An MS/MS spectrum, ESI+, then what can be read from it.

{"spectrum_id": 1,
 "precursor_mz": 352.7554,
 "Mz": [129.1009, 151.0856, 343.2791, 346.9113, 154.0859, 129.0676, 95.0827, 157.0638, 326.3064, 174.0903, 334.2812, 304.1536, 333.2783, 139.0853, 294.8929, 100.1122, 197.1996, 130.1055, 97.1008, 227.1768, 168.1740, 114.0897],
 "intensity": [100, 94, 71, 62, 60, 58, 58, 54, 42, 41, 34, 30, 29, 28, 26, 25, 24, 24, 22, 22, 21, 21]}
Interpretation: Small ions: 100.1122 C6H14N+, 97.1008 C7H13+. No confident formula. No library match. It comes off at 493 s.

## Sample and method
Sample origin: Xenorhabdus
Mass spectrometer: impact
Preparation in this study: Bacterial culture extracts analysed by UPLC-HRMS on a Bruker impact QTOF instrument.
Dataset: Xenorhabdus Photorhabdus GoetheUni
Accession: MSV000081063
